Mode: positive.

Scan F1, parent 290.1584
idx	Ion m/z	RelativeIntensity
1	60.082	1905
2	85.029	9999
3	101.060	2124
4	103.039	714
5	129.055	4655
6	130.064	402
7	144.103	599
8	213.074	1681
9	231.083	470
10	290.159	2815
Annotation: Tentatively the lipid CAR 6:1;O2 (C13H23NO6, [M+H]+). Confidence 0.73.
Peak formulas, by exact mass: 290.159 precursor; 213.074 C10H13O5+ (C3H11NO lost); 144.103 C7H14NO2+ (C6H10O4 lost); 130.064 C9H8N+ (C4H16O6 lost); 129.055 C6H9O3+ (C7H15NO3 lost); 103.039 C4H7O3+ (C9H17NO3 lost); 101.060 C5H9O2+ (C8H15NO4 lost); 85.029 C4H5O2+; 60.082 C3H10N+

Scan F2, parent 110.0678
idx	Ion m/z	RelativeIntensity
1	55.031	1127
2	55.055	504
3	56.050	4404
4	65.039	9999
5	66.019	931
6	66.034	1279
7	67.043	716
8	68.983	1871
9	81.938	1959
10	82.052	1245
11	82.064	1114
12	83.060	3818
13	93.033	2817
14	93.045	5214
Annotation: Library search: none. No confident formula. Small ions: 56.050 C3H6N+.

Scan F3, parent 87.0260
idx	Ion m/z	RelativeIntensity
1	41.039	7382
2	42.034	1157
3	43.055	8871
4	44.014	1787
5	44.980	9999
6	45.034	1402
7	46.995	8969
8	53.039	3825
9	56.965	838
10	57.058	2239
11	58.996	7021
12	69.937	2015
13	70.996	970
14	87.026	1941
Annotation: Tentative composition C4H7S+. Confidence 0.69.
Structure candidates for C4H6S [M+H]+, most likely first: 0.30 2-methylprop-2-enethial, C=C(C)C=S; 0.10 3-methyl-2H-thiete, CC1=CSC1; 0.06 2,3-Dihydrothiophene, C1=CSCC1; 0.05 2-methylcyclopropane-1-thione, CC1CC1=S; 0.04 but-2-enethial, CC=CC=S; 0.45 none of these
Peak formulas, by exact mass: 87.026 precursor; 70.996 C3H3S+ (CH4 lost); 58.996 C2H3S+ (C2H4 lost); 53.039 C4H5+ (H2S lost); 46.995 CH3S+ (C3H4 lost); 44.980 CHS+ (C3H6 lost); 43.055 C3H7+ (CS lost); 41.039 C3H5+ (CH2S lost)

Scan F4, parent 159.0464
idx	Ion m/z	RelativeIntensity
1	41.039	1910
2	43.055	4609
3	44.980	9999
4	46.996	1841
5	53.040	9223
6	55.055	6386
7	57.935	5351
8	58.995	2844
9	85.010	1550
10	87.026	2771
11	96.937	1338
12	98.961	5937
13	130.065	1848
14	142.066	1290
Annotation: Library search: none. No confident formula. Small ions: 55.055 C4H7+, 53.040 C4H5+, 43.055 C3H7+, 41.039 C3H5+.

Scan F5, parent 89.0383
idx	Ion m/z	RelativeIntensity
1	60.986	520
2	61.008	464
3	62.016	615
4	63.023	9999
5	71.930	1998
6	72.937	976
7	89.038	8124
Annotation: Tentative composition C7H5+. Confidence 0.66.
Peak formulas, by exact mass: 89.038 precursor; 63.023 C5H3+ (C2H2 lost)

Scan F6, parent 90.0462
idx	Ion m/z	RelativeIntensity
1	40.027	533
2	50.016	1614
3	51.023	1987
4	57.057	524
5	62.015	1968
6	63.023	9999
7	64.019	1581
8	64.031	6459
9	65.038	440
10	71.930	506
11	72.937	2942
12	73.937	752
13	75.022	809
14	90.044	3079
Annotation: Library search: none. No confident formula. Precursor loses C2H4 to 62.015. Small ions: 63.023 C5H3+, 51.023 C4H3+.

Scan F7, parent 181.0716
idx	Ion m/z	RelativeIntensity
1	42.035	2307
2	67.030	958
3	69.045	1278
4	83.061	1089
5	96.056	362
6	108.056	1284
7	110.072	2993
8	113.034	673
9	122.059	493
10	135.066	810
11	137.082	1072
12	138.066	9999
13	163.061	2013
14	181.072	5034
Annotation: [M+H]+ of C7H8N4O2, probably Theobromine, Cn1cnc2c1c(=O)[nH]c(=O)n2C. Class: Imidazopyrimidines. Confidence 0.88.
Structure candidates for C7H8N4O2 [M+H]+, most likely first: 0.88 Theobromine, Cn1cnc2c1c(=O)[nH]c(=O)n2C; 0.12 none of these
Peak formulas, by exact mass: 181.072 precursor; 163.061 C7H7N4O+ (H2O lost); 138.066 C6H8N3O+ (HNCO lost); 137.082 C6H9N4+ (CO2 lost); 135.066 C6H7N4+ (CH2O2 lost); 113.034 C4H5N2O2+ (C3H4N2 lost); 110.072 C5H8N3+ (C2HNO2 lost); 108.056 C5H6N3+ (C2H3NO2 lost); 83.061 C4H7N2+ (C3H2N2O2 lost); 69.045 C3H5N2+ (C4H4N2O2 lost); 67.030 C3H3N2+ (C4H6N2O2 lost); 42.035 C2H4N+ (C5H5N3O2 lost)

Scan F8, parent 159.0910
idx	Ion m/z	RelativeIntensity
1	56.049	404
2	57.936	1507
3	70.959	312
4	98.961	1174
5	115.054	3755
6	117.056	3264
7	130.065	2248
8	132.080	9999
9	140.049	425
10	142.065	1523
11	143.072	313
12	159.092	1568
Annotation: C10H11N2+; most likely C10H10N2 as [M+H]+. No structure assigned. Confidence 0.77.
Structure candidates for C10H10N2 [M+H]+, most likely first: 0.14 1,2,3,4-tetrahydropyrrolo[2,3-b]indole, c1ccc2c3c([nH]c2c1)NCC3; 0.86 none of these
Peak formulas, by exact mass: 159.092 precursor; 142.065 C10H8N+ (NH3 lost); 132.080 C9H10N+ (HCN lost); 130.065 C9H8N+ (CH3N lost); 115.054 C9H7+ (CH4N2 lost); 56.049 C3H6N+ (C7H5N lost)

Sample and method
Organism: Homo sapiens
MS platform: 6545 Q-TOF LC/MS
Study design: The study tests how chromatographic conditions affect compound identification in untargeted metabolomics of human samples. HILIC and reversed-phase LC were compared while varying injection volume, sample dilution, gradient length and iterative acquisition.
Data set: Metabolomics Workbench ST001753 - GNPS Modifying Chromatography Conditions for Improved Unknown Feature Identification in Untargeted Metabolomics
